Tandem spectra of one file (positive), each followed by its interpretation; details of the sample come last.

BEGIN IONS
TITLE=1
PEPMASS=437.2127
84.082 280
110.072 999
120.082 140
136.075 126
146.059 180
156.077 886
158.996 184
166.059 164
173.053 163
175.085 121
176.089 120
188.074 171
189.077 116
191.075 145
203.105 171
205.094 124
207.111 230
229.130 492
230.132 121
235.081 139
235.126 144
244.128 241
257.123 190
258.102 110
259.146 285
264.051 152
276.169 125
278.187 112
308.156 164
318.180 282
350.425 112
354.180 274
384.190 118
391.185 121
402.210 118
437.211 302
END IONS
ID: Fragments with one fitting formula: 84.082 C5H10N+. Possible markers: 84.082 (lysine or pipecolate immonium). Formula: undetermined. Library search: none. Elutes at 0.9 min.

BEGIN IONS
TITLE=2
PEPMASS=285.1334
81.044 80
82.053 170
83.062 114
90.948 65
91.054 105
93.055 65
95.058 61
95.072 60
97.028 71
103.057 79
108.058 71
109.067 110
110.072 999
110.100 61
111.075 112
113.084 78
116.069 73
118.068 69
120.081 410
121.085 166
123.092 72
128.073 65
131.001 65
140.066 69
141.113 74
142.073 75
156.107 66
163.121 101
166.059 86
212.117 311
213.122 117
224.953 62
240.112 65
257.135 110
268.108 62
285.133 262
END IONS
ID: Best ion formula, uncertain: C15H17N4O2+. Estimated probability 0.58. Elutes at 1.0 min.
Peak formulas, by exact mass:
- 285.133 C15H17N4O2+ precursor
- 268.108 C15H14N3O2+ (loss of NH3)
- 240.112 C14H14N3O+ (loss of CH3NO)
- 212.117 C13H14N3+ (loss of C2H3NO2)
- 128.073 C6H10NO2+ (loss of C9H7N3)
- 123.092 C7H11N2+ (loss of C8H6N2O2)
- 120.081 C8H10N+ (loss of C7H7N3O2)
- 110.072 C5H8N3+ (loss of C10H9NO2)
- 97.028 C5H5O2+ (loss of C10H12N4)
- 91.054 C7H7+ (loss of C8H10N4O2)
- 83.062 C4H7N2+
- 81.044 C4H5N2+
Chance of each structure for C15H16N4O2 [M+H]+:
- CYCLO(-HIS-PHE), O=C1NC(Cc2cnc[nH]2)C(=O)NC1Cc1ccccc1, p=0.48
- other, p=0.52

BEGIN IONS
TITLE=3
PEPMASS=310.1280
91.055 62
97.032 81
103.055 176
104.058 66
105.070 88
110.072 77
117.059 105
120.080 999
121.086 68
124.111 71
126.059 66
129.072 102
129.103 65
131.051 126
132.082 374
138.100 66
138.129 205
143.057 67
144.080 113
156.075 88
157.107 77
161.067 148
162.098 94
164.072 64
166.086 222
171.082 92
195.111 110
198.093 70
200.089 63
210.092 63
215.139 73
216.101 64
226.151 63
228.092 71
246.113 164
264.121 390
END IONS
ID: Best ion formula, uncertain: C15H20NO6+. Estimated probability 0.81. Elutes at 0.6 min.
Peak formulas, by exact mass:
- 246.113 C14H16NO3+ (loss of CH2O2 + H2O)
- 216.101 C13H14NO2+ (loss of C2H6O4)
- 210.092 C14H12NO+ (loss of CH8O5)
- 198.093 C13H12NO+ (loss of C2H8O5)
- 171.082 C12H11O+ (loss of C3H9NO5)
- 166.086 C9H12NO2+ (loss of C6H8O4)
- 164.072 C9H10NO2+ (loss of C6H10O4)
- 144.080 C10H10N+ (loss of C5H10O6)
- 138.129 C9H16N+ (loss of C6H4O6)
- 132.082 C9H10N+ (loss of C6H10O6)
- 131.051 C9H7O+ (loss of C6H13NO5)
- 129.072 C10H9+ (loss of C5H11NO6)
- 124.111 C8H14N+ (loss of C7H6O6)
- 120.080 C8H10N+ (loss of C7H10O6)
- 105.070 C8H9+
- 103.055 C8H7+
- 91.055 C7H7+
Chance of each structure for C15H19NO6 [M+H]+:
- CC(O)C(=O)NC(Cc1ccccc1)C(=O)OC(C)C(=O)O, p=0.14
- other, p=0.86

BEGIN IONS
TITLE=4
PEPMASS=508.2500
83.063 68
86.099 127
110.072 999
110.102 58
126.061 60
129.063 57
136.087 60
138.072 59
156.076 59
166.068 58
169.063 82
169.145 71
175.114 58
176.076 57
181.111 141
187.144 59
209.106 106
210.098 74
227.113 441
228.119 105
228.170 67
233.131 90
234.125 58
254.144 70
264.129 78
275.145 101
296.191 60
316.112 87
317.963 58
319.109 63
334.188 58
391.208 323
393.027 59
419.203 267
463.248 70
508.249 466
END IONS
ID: Ion C22H34N7O7+, likely [M+H]+ of C22H33N7O7; structure open. A better scan would help confirm this. Estimated probability 0.82. Elutes at 1.2 min.
Peak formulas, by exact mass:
- 508.249 C22H34N7O7+ precursor
- 419.203 C19H27N6O5+ (loss of C3H7NO2)
- 391.208 C18H27N6O4+ (loss of C4H7NO3)
- 319.109 C19H15N2O3+ (loss of C3H19N5O4)
- 264.129 C8H18N5O5+
- 254.144 C14H16N5+
- 234.125 C12H16N3O2+
- 187.144 C9H19N2O2+
- 175.114 C12H15O+
- 169.145 C8H17N4+
- 169.063 C7H9N2O3+
- 156.076 C6H10N3O2+
- 136.087 C7H10N3+
- 110.072 C5H8N3+
- 86.099 C5H12N+
Chance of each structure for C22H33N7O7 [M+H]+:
- CCC(C)C(NC(=O)CNC(=O)C1CCC(=O)N1)C(=O)NC(Cc1cnc[nH]1)C(=O)NC(C)C(=O)O (in silico), p=0.17
- other, p=0.83

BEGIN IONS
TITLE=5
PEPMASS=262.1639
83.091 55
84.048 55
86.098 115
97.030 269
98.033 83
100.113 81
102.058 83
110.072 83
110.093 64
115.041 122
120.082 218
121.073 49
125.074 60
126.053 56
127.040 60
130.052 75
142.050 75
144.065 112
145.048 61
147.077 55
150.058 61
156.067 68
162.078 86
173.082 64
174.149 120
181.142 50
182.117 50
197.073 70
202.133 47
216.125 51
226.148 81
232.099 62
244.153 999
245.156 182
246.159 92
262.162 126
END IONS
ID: Ion C12H24NO5+, likely [M+H]+ of C12H23NO5; structure open. Likely class: Organooxygen compounds. A better scan would help confirm this. Estimated probability 0.92. Elutes at 0.6 min.
Peak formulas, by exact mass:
- 244.153 C12H22NO4+ (loss of H2O)
- 216.125 C10H18NO4+ (loss of C2H6O)
- 182.117 C10H16NO2+ (loss of C2H8O3)
- 174.149 C9H20NO2+ (loss of C3H4O3)
- 173.082 C8H13O4+ (loss of C4H11NO)
- 162.078 C6H12NO4+ (loss of C6H12O)
- 144.065 C6H10NO3+ (loss of C6H14O2)
- 142.050 C6H8NO3+ (loss of C6H16O2)
- 130.052 C5H8NO3+ (loss of C7H16O2)
- 127.040 C6H7O3+ (loss of C6H17NO2)
- 120.082 C8H10N+ (loss of C4H14O5)
- 115.041 C5H7O3+ (loss of C7H17NO2)
- 100.113 C6H14N+ (loss of C6H10O5)
- 97.030 C5H5O2+ (loss of C7H19NO3)
- 86.098 C5H12N+ (loss of C7H12O5)
Chance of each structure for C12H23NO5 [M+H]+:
- OC1COC(O)(CNC2CCCCC2)C(O)C1O (in silico), p=0.04
- 3-(cyclohexylamino)-6-(hydroxymethyl)oxane-2,4,5-triol, OCC1OC(O)C(NC2CCCCC2)C(O)C1O, p=0.03
- OCC1OC(O)(CNC2CCCCC2)C(O)C1O (in silico), p=0.03
- 2-(cyclohexylamino)-6-(hydroxymethyl)oxane-3,4,5-triol, OCC1OC(NC2CCCCC2)C(O)C(O)C1O, p=0.03
- 2-(cyclohexylamino)-2-(hydroxymethyl)oxane-3,4,5-triol, OCC1(NC2CCCCC2)OCC(O)C(O)C1O, p=0.03
- other, p=0.84

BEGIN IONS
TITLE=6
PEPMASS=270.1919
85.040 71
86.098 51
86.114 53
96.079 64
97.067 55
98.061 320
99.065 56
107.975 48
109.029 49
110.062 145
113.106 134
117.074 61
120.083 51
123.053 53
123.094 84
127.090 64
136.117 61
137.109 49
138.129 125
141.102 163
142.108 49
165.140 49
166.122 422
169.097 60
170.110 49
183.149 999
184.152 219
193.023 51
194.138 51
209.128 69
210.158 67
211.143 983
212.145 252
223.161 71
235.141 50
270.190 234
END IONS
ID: [M+H]+ of C12H23N5O2; a weak lead is cyclo(L-Leu-Arg), CC(C)CC1NC(=O)C(CCCNC(=N)N)NC1=O or something close to it. Likely class: Carboxylic acids and derivatives. Estimated probability 0.59. Elutes at 0.9 min.
Peak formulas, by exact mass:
- 270.190 C12H24N5O2+ precursor
- 183.149 C10H19N2O+ (loss of C2H5N3O)
- 165.140 C10H17N2+ (loss of C2H7N3O2)
- 141.102 C7H13N2O+ (loss of C5H11N3O)
- 138.129 C9H16N+ (loss of C3H8N4O2)
- 137.109 C8H13N2+ (loss of C4H11N3O2)
- 123.094 C7H11N2+ (loss of C5H13N3O2)
- 110.062 C6H8NO+ (loss of C6H16N4O)
- 109.029 C6H5O2+ (loss of C6H19N5)
- 98.061 C5H8NO+ (loss of C7H16N4O)
- 86.098 C5H12N+ (loss of C7H12N4O2)
- 85.040 C3H5N2O+ (loss of C9H19N3O)
Chance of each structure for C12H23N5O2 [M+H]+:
- cyclo(L-Leu-Arg), CC(C)CC1NC(=O)C(CCCNC(=N)N)NC1=O, p=0.59
- CCC(C)C1NC(=O)C(CCCNC(=N)N)NC1=O (in silico), p=0.05
- other, p=0.36

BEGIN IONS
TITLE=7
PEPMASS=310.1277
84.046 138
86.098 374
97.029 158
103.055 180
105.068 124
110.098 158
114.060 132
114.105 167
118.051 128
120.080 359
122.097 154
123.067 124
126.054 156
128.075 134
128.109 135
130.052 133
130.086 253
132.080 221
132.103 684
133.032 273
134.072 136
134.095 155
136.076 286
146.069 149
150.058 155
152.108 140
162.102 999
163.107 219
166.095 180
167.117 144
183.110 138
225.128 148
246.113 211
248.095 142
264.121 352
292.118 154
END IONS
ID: Best ion formula, uncertain: C15H20NO6+. Estimated probability 0.57. Elutes at 0.5 min.
Peak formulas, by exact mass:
- 292.118 C15H18NO5+ (loss of H2O)
- 248.095 C13H14NO4+ (loss of C2H6O2)
- 246.113 C14H16NO3+ (loss of CH2O2 + H2O)
- 152.108 C9H14NO+ (loss of C6H6O5)
- 136.076 C8H10NO+ (loss of C7H10O5)
- 132.103 C6H14NO2+ (loss of C9H6O4)
- 132.080 C9H10N+ (loss of C6H10O6)
- 130.086 C6H12NO2+ (loss of C9H8O4)
- 130.052 C5H8NO3+ (loss of C10H12O3)
- 128.109 C7H14NO+ (loss of C8H6O5)
- 126.054 C6H8NO2+ (loss of C9H12O4)
- 123.067 C4H11O4+ (loss of C11H9NO2)
- 122.097 C8H12N+ (loss of C7H8O6)
- 120.080 C8H10N+ (loss of C7H10O6)
- 118.051 C4H8NO3+ (loss of C11H12O3)
- 110.098 C7H12N+
- 105.068 C8H9+
- 103.055 C8H7+
- 97.029 C5H5O2+
- 86.098 C5H12N+
- 84.046 C4H6NO+

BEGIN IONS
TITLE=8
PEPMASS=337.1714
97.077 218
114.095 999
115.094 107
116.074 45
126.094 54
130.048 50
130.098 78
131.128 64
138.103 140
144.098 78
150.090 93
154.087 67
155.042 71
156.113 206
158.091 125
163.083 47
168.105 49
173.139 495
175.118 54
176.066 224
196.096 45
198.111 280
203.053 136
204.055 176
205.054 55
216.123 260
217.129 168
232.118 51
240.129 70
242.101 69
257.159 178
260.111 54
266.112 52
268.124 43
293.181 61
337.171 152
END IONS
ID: Fragments with one fitting formula: 131.128 C5H15N4+, 97.077 C5H9N2+. Formula: undetermined. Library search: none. Elutes at 0.3 min.

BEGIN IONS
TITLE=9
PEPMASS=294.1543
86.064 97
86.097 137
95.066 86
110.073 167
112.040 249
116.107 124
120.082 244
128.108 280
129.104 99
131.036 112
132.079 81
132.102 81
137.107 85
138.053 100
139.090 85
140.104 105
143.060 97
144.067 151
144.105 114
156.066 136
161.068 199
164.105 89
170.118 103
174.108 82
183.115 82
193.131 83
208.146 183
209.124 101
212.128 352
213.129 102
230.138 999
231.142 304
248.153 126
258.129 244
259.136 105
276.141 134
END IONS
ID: Ion C12H24NO7+, likely [M+H]+ of C12H23NO7; structure open. Estimated probability 0.83. Elutes at 0.8 min.
Peak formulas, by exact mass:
- 248.153 C11H22NO5+ (loss of CH2O2)
- 230.138 C11H20NO4+ (loss of CH2O2 + H2O)
- 212.128 C11H18NO3+ (loss of CH6O4)
- 170.118 C9H16NO2+ (loss of C3H8O5)
- 156.066 C7H10NO3+ (loss of C5H14O4)
- 144.067 C6H10NO3+ (loss of C6H14O4)
- 132.102 C6H14NO2+ (loss of C6H10O5)
- 128.108 C7H14NO+ (loss of C5H10O6)
- 120.082 C8H10N+ (loss of C4H14O7)
- 116.107 C6H14NO+ (loss of C6H10O6)
- 112.040 C5H6NO2+ (loss of C7H18O5)
- 86.097 C5H12N+
Chance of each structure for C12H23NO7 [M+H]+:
- CC(C)CC(NC(C=O)C(O)C(O)C(O)CO)C(=O)O, p=0.22
- CC(C)CC(NCC(=O)C(O)C(O)C(O)CO)C(=O)O, p=0.03
- other, p=0.75

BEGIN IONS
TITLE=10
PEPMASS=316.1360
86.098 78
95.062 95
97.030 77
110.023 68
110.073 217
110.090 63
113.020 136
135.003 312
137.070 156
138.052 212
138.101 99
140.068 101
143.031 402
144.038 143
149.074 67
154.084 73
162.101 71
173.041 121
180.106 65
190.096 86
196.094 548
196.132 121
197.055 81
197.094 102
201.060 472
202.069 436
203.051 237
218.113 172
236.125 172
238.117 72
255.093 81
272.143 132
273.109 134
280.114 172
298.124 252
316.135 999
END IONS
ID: [M+Na]+ of C12H23NO7; a weak lead is CC(C)CC(NC(C=O)C(O)C(O)C(O)CO)C(=O)O or something close to it. A better scan would help confirm this. Estimated probability 0.62. Elutes at 0.3 min.
Peak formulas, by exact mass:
- 316.135 C12H23NNaO7+ precursor
- 236.125 C11H19NNaO3+ (loss of CH4O4)
- 203.051 C6H12NaO6+ (loss of C6H11NO)
- 202.069 C6H13NNaO5+ (loss of C6H10O2)
- 196.094 C8H15NNaO3+ (loss of C4H8O4)
- 173.041 C5H10NaO5+ (loss of C7H13NO2)
- 154.084 C6H13NNaO2+ (loss of C6H10O5)
- 143.031 C4H8NaO4+ (loss of C8H15NO3)
- 140.068 C5H11NNaO2+ (loss of C7H12O5)
- 138.052 C5H9NNaO2+ (loss of C7H14O5)
- 113.020 C3H6NaO3+
- 97.030 C5H5O2+
- 86.098 C5H12N+
Chance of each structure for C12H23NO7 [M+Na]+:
- CC(C)CC(NC(C=O)C(O)C(O)C(O)CO)C(=O)O, p=0.22
- CCC(C)C(NC(C=O)C(O)C(O)C(O)CO)C(=O)O (in silico), p=0.04
- other, p=0.74

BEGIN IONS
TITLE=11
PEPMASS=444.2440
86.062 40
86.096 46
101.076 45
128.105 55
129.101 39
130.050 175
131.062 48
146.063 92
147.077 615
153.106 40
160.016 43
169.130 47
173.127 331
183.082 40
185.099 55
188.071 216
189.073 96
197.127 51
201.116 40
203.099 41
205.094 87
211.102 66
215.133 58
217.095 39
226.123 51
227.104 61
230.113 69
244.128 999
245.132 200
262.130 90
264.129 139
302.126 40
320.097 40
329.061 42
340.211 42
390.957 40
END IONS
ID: Ion C19H34N5O7+, likely [M+H]+ of C19H33N5O7; structure open. A better scan would help confirm this. Estimated probability 0.85. Elutes at 1.1 min.
Peak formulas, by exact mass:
- 264.129 C8H18N5O5+ (loss of C11H16O2)
- 262.130 C11H20NO6+ (loss of C8H14N4O)
- 227.104 C10H15N2O4+
- 226.123 C15H16NO+
- 205.094 C6H13N4O4+
- 188.071 C11H10NO2+
- 147.077 C5H11N2O3+
- 131.062 C8H7N2+
- 130.050 C5H8NO3+
- 86.096 C5H12N+
- 86.062 C4H8NO+
Chance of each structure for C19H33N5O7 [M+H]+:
- CCC(C)C(NC(=O)C(N)CO)C(=O)N1CCCC1C(=O)NC(CCC(N)=O)C(=O)O (in silico), p=0.06
- CC(C)CC(NC(=O)C(N)CO)C(=O)N1CCCC1C(=O)NC(CCC(N)=O)C(=O)O (in silico), p=0.04
- other, p=0.90

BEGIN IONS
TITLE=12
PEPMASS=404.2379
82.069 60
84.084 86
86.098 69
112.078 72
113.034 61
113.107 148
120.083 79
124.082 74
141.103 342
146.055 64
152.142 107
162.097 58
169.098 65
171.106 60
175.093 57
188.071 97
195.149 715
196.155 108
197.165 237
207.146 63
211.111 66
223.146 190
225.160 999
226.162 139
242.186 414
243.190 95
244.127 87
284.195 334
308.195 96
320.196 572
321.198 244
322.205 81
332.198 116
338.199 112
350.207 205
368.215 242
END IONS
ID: Precursor loses 3 H2O to 350.207, C6H10O5 to 242.186. Fragments with one fitting formula: 113.107 C6H13N2+, 86.098 C5H12N+. Tentative formulas, best first: C22H34N3O2S+ 0.15. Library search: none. Elutes at 0.8 min.

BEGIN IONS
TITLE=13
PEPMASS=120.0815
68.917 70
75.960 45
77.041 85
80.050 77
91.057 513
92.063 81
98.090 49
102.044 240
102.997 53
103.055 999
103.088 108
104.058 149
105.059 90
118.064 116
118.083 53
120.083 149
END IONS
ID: Composition C8H10N+; not identified further. A better scan would help confirm this. Elutes at 0.5 min.

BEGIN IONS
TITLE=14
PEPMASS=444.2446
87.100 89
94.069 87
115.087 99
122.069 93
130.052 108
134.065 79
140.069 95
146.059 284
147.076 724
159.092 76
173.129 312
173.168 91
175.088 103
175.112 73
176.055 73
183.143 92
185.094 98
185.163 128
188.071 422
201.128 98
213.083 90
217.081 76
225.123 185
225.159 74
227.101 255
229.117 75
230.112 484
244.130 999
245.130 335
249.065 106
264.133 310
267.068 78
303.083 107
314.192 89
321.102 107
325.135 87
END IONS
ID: Ion C19H34N5O7+, likely [M+H]+ of C19H33N5O7; structure open. A better scan would help confirm this. Estimated probability 0.87. Elutes at 1.0 min.
Peak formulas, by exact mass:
- 314.192 C11H28N3O7+ (loss of C8H6N2)
- 244.130 C10H18N3O4+
- 227.101 C5H15N4O6+
- 225.123 C11H17N2O3+
- 213.083 C4H13N4O6+
- 201.128 C14H17O+
- 188.071 C11H10NO2+
- 185.094 C8H13N2O3+
- 175.112 C12H15O+
- 175.088 C10H11N2O+
- 173.129 C8H17N2O2+
- 159.092 C10H11N2+
- 147.076 C5H11N2O3+
- 130.052 C5H8NO3+
- 115.087 C5H11N2O+

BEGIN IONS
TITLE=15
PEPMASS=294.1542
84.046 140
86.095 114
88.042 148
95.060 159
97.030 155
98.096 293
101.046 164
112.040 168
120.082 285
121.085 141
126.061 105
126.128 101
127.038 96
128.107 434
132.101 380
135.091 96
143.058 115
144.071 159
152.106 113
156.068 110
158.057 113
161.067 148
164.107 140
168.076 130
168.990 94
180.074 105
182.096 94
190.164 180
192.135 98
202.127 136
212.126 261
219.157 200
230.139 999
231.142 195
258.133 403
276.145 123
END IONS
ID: Ion C12H24NO7+, likely [M+H]+ of C12H23NO7; structure open. Estimated probability 0.86. Elutes at 0.8 min.
Peak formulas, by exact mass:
- 276.145 C12H22NO6+ (loss of H2O)
- 258.133 C12H20NO5+ (loss of 2 H2O)
- 230.139 C11H20NO4+ (loss of CH2O2 + H2O)
- 164.107 C10H14NO+ (loss of C2H10O6)
- 152.106 C9H14NO+ (loss of C3H10O6)
- 132.101 C6H14NO2+ (loss of C6H10O5)
- 128.107 C7H14NO+ (loss of C5H10O6)
- 127.038 C6H7O3+ (loss of C6H17NO4)
- 126.128 C8H16N+ (loss of C4H8O7)
- 120.082 C8H10N+ (loss of C4H14O7)
- 112.040 C5H6NO2+ (loss of C7H18O5)
- 98.096 C6H12N+ (loss of C6H12O7)
- 97.030 C5H5O2+ (loss of C7H19NO5)
- 86.095 C5H12N+
- 84.046 C4H6NO+
Chance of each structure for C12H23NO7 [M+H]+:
- CC(C)(C)C(N)C(=O)OCC(=O)C(O)C(O)C(O)CO, p=0.32
- other, p=0.68

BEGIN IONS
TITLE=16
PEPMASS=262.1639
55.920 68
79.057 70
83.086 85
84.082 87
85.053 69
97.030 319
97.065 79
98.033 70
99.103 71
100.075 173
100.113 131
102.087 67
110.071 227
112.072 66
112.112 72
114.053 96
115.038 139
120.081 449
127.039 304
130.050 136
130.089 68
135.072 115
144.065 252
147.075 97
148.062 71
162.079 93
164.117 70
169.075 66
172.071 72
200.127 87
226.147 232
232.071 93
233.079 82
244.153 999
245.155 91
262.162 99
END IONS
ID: Ion C12H24NO5+, likely [M+H]+ of C12H23NO5; structure open. A better scan would help confirm this. Estimated probability 0.91. Elutes at 0.6 min.
Peak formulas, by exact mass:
- 244.153 C12H22NO4+ (loss of H2O)
- 226.147 C12H20NO3+ (loss of 2 H2O)
- 200.127 C10H18NO3+ (loss of C2H6O2)
- 148.062 C5H10NO4+ (loss of C7H14O)
- 144.065 C6H10NO3+ (loss of C6H14O2)
- 130.089 C6H12NO2+ (loss of C6H12O3)
- 130.050 C5H8NO3+ (loss of C7H16O2)
- 127.039 C6H7O3+ (loss of C6H17NO2)
- 120.081 C8H10N+ (loss of C4H14O5)
- 112.112 C7H14N+ (loss of C5H10O5)
- 100.113 C6H14N+ (loss of C6H10O5)
- 100.075 C5H10NO+ (loss of C7H14O4)
- 97.065 C6H9O+ (loss of C6H15NO4)
- 97.030 C5H5O2+ (loss of C7H19NO3)
- 84.082 C5H10N+ (loss of C7H14O5)
- 83.086 C6H11+ (loss of C6H13NO5)
Chance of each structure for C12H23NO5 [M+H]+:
- OC1COC(O)(CNC2CCCCC2)C(O)C1O (in silico), p=0.04
- 3-(cyclohexylamino)-6-(hydroxymethyl)oxane-2,4,5-triol, OCC1OC(O)C(NC2CCCCC2)C(O)C1O, p=0.03
- OCC1OC(O)(CNC2CCCCC2)C(O)C1O (in silico), p=0.03
- 2-(cyclohexylamino)-6-(hydroxymethyl)oxane-3,4,5-triol, OCC1OC(NC2CCCCC2)C(O)C(O)C1O, p=0.03
- 2-(cyclohexylamino)-2-(hydroxymethyl)oxane-3,4,5-triol, OCC1(NC2CCCCC2)OCC(O)C(O)C1O, p=0.03
- other, p=0.84

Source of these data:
Mass spectrometer: maxis
Preparation in this study: Untargeted reversed-phase C18 HRLC-MS/MS on a Bruker maxis instrument.
Medium: RPMI
Run type: medium control
Data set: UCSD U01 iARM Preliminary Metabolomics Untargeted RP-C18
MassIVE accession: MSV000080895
